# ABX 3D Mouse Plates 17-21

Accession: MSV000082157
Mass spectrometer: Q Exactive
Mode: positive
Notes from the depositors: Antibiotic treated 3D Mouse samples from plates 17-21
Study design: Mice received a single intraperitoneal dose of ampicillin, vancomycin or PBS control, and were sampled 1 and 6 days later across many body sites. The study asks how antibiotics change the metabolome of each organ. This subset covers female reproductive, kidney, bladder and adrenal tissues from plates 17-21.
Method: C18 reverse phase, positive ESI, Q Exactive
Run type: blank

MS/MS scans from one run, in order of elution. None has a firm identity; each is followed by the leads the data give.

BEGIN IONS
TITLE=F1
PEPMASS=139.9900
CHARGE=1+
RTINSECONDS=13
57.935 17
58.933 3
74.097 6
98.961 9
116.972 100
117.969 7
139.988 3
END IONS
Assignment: Reads as inorganic or metal-containing ion.

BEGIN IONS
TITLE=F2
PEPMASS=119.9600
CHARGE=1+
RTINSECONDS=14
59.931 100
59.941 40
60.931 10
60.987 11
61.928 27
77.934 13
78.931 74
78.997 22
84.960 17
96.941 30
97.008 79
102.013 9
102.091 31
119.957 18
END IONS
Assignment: Reads as inorganic or metal-containing ion.

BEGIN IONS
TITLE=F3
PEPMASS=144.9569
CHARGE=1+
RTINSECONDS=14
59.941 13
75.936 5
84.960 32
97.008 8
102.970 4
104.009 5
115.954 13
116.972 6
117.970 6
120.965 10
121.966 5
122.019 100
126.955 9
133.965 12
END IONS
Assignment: Reads as inorganic or metal-containing ion.

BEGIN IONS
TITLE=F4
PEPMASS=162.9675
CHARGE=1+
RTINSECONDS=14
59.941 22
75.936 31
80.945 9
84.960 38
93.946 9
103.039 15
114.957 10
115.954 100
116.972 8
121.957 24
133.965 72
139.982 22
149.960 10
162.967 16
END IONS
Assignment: Reads as inorganic or metal-containing ion.

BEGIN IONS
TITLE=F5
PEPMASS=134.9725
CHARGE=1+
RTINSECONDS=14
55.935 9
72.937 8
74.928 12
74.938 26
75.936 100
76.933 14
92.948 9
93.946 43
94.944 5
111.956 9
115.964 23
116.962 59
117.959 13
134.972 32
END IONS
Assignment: Reads as inorganic or metal-containing ion.

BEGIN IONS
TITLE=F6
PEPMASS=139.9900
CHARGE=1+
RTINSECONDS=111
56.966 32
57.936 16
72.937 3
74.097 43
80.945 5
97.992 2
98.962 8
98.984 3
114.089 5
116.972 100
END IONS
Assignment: Reads as inorganic or metal-containing ion.

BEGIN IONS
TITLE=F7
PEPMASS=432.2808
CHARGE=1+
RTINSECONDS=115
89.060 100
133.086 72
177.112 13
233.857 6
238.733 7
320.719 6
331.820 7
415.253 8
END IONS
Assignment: [M+NH4]+ of C18H38O10; best candidate, uncertain: Nonaethylene glycol, OCCOCCOCCOCCOCCOCCOCCOCCOCCO. Likely class: Organooxygen compounds.
Peak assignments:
  89.060: C4H9O2+
  133.086: C6H13O3+
  177.112: C8H17O4+
  415.253: C18H39O10+ (loss of NH3)
Possible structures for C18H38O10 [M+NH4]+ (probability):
  Nonaethylene glycol, OCCOCCOCCOCCOCCOCCOCCOCCOCCO 0.52
  not listed 0.48

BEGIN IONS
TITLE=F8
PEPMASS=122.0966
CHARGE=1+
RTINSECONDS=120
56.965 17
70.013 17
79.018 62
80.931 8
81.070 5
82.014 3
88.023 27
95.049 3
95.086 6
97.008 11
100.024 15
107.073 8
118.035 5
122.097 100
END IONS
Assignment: Ion formula C8H12N+; adduct and structure open. This scan alone may not settle the call.

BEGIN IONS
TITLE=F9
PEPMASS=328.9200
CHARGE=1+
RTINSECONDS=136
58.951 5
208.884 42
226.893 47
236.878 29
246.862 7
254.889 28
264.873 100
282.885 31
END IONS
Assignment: Reads as inorganic or metal-containing ion.

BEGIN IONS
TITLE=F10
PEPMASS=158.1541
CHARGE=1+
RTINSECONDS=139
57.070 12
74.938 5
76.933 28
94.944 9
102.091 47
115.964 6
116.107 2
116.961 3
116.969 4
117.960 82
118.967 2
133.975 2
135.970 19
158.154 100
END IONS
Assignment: Best ion formula, uncertain: C9H20NO+.

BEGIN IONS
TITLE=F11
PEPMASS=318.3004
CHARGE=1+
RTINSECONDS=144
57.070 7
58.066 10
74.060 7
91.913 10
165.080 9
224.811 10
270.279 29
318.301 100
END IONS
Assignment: Ion formula C18H40NO3+; adduct and structure open.
Peak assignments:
  57.070: C4H9+
  58.066: C3H8N+
  74.060: C3H8NO+
  270.279: C17H36NO+ (loss of CH4O2)
  318.301: precursor
Possible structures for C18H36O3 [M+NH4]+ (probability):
  2-hydroxyoctadecanoate, CCCCCCCCCCCCCCCCC(O)C(=O)O 0.30
  not listed 0.70

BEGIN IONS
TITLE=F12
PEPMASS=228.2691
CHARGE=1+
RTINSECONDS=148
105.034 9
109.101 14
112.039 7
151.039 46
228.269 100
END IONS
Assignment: Best ion formula, uncertain: C15H34N+.

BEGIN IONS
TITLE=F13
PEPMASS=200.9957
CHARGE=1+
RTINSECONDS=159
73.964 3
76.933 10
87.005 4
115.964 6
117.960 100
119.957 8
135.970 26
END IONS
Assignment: Reads as inorganic or metal-containing ion.

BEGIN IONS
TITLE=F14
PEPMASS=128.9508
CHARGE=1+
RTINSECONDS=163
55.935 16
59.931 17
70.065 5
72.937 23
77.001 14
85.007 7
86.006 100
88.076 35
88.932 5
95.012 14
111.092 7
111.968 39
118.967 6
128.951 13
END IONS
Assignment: Reads as inorganic or metal-containing ion. This scan alone may not settle the call.

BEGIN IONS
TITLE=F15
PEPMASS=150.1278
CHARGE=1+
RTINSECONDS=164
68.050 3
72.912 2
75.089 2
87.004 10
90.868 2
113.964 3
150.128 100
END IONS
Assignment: Best ion formula, uncertain: C10H16N+.

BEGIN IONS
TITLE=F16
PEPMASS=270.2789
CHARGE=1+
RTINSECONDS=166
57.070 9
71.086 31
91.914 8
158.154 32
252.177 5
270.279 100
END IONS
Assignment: Ion C17H36NO+, likely [M+H]+ of C17H35NO; structure open.
Peak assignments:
  57.070: C4H9+
  71.086: C5H11+
  158.154: C9H20NO+
  270.279: precursor
Possible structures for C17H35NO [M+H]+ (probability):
  N-octylnonanamide, CCCCCCCCNC(=O)CCCCCCCC 0.30
  7-methyl-N-octyloctanamide, CCCCCCCCNC(=O)CCCCCC(C)C 0.11
  not listed 0.59

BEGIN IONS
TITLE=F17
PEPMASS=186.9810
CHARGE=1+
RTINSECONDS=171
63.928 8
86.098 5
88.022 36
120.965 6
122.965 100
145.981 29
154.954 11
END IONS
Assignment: Reads as inorganic or metal-containing ion.

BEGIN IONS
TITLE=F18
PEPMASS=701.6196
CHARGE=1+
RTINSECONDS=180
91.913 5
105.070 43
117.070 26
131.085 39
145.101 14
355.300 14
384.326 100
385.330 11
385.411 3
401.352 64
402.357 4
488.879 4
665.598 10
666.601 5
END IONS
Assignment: Best ion formula, uncertain: C44H81N2O4+. Likely class: Fatty Acyls.
Peak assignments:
  105.070: C8H9+
  117.070: C9H9+
  131.085: C10H11+
  145.101: C11H13+
  355.300: C25H39O+
  384.326: C26H42NO+
  401.352: C26H45N2O+
  665.598: C44H77N2O2+ (loss of 2 H2O)
Possible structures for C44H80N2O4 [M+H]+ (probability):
  CCCCCCC(O)CCCCCCCCCCC(=O)NCc1cccc(CNC(=O)CCCCCCCCCCC(O)CCCCCC)c1 0.36
  not listed 0.64

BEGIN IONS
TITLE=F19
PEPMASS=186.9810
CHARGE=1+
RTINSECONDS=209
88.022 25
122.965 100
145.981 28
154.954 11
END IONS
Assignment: Reads as inorganic or metal-containing ion.

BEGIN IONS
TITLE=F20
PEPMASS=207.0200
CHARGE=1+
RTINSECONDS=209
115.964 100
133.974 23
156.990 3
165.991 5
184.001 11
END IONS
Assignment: Reads as inorganic or metal-containing ion. This scan alone may not settle the call.

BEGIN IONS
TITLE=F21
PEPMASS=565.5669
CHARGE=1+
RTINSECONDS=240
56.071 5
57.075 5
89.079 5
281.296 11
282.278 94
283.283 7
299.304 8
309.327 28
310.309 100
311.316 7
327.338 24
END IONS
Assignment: Ion C36H73N2O2+, likely [M+H]+ of C36H72N2O2; structure open. Likely class: Fatty Acyls.
Peak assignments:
  281.296: C18H37N2+
  282.278: C18H36NO+
  299.304: C18H39N2O+
  309.327: C20H41N2+
  327.338: C20H43N2O+
Possible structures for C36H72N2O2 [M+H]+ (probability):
  N-[2-(hexadecanoylamino)ethyl]octadecanamide, CCCCCCCCCCCCCCCCCC(=O)NCCNC(=O)CCCCCCCCCCCCCCC 0.55
  not listed 0.45

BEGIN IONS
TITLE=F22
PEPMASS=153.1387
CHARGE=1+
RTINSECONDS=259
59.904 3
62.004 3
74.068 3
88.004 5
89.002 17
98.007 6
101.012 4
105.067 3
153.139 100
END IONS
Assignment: Best ion formula, uncertain: C9H17N2+. This ion alone may not settle the call.

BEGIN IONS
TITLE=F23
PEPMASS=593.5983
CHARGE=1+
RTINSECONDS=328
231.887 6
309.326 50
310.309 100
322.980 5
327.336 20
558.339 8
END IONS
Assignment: [M+H]+ of C38H76N2O2; a weak lead is CCCCCCCCCCCCCCCCCC(=O)NCCNC(=O)CCCCCCCCCCCCCCCCC or something close to it. Likely class: Fatty Acyls.
Peak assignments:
  309.326: C20H41N2+
  310.309: C20H40NO+
  327.336: C20H43N2O+
Possible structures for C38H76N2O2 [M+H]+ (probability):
  CCCCCCCCCCCCCCCCCC(=O)NCCNC(=O)CCCCCCCCCCCCCCCCC 0.43
  not listed 0.57

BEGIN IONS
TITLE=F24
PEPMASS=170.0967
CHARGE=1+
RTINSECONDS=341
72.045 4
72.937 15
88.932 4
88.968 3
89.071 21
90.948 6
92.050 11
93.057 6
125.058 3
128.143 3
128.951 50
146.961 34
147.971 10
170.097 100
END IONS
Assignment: Ion formula C12H12N+; adduct and structure open. Some main peaks are unassigned, so the spectrum may be mixed.

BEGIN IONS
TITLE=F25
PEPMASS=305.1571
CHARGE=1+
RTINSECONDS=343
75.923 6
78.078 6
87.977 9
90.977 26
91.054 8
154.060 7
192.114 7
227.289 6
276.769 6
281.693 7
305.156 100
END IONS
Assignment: Unassigned.

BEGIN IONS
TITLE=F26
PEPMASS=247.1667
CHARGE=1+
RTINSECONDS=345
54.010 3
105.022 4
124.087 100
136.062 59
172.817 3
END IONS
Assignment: Best ion formula, uncertain: C12H19N6+. This ion alone may not settle the call.
Peak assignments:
  124.087: C6H10N3+
  136.062: C5H6N5+

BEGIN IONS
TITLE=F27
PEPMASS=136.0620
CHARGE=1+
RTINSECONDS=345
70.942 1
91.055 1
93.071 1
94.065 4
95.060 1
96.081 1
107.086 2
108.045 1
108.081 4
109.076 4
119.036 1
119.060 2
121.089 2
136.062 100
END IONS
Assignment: Ion formula C5H6N5+; adduct and structure open.

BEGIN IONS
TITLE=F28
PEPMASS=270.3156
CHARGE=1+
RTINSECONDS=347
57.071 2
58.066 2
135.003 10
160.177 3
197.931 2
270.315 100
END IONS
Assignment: Ion formula C18H40N+; adduct and structure open.

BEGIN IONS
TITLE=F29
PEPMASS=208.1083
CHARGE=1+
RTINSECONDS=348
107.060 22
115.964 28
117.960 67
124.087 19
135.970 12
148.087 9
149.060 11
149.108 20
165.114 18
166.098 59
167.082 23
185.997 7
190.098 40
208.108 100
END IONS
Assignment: Best ion formula, uncertain: C10H14N3O2+.
Peak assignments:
  107.060: C6H7N2+
  124.087: C6H10N3+ (loss of C4H4O2)
  148.087: C8H10N3+ (loss of C2H4O2)
  149.060: C9H9O2+ (loss of CH5N3)
  149.108: C9H13N2+ (loss of CHNO2)
  166.098: C8H12N3O+ (loss of C2H2O)
  167.082: C8H11N2O2+ (loss of C2H3N)
  190.098: C10H12N3O+ (loss of H2O)
  208.108: precursor
